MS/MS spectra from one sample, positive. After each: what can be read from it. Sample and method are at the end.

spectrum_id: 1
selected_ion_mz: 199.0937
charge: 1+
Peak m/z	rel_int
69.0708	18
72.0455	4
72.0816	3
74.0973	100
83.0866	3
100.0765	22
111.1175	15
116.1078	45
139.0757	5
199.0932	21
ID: Small ions: 69.0708 C5H9+. No formula scored well. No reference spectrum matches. Observed at 2.3 min.

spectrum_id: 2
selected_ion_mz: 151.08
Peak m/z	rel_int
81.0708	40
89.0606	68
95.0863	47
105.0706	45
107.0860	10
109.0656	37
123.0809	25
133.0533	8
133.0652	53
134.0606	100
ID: Small ions: 89.0606 C4H9O2+. Often a marker: 89.0606 (polyethylene glycol unit); isomers are possible. No formula scored well. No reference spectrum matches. Observed at 2.4 min.

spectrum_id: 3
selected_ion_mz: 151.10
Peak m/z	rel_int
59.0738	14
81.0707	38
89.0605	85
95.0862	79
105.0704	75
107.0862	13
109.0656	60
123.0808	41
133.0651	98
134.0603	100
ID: Small ions: 109.0656 C7H9O+, 107.0862 C8H11+, 105.0704 C8H9+, 95.0862 C7H11+, 81.0707 C6H9+. No formula scored well. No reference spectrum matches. Observed at 2.4 min.

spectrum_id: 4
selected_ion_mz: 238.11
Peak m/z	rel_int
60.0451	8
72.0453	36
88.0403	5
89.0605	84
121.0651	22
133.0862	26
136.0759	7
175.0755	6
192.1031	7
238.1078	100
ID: Small ions: 89.0605 C4H9O2+, 88.0403 C3H6NO2+, 72.0453 C3H6NO+, 60.0451 C2H6NO+. Often a marker: 89.0605 (polyethylene glycol unit); isomers are possible. No formula scored well. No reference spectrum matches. Observed at 2.4 min.

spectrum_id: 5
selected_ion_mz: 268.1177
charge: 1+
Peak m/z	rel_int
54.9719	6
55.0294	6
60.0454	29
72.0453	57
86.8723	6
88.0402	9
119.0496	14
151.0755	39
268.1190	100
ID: Small ions: 88.0402 C3H6NO2+, 72.0453 C3H6NO+, 60.0454 C2H6NO+, 55.0294 C2H3N2+. No formula scored well. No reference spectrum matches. Observed at 2.4 min.

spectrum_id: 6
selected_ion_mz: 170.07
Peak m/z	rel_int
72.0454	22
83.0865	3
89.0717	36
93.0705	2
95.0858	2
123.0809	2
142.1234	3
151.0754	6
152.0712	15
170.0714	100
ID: Small ions: 93.0705 C7H9+, 89.0717 C3H9N2O+. No formula scored well. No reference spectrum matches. Observed at 2.4 min.

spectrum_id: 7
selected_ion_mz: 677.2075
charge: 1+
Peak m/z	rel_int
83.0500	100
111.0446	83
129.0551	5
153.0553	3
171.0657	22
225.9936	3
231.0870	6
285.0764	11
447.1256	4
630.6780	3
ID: Small ions: 111.0446 C6H7O2+, 83.0500 C5H7O+. No formula scored well. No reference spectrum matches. Observed at 2.5 min.

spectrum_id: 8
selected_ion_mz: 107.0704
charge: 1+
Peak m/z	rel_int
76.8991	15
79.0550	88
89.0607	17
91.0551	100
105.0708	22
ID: Small ions: 89.0607 C4H9O2+. Often a marker: 89.0607 (polyethylene glycol unit); isomers are possible. No formula scored well. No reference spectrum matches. Observed at 2.5 min.

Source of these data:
Species: Sphingomonas_sp
Mass spectrometer: Q Exactive
Preparation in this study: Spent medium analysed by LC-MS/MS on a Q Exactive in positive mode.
Sample: material: spent medium; treatment: bacterial isolate incubation in plant exudates; strain: URHD0057; method: Q Exactive, positive mode, LC-MS/MS
Dataset: Avena isolates exudates uptake
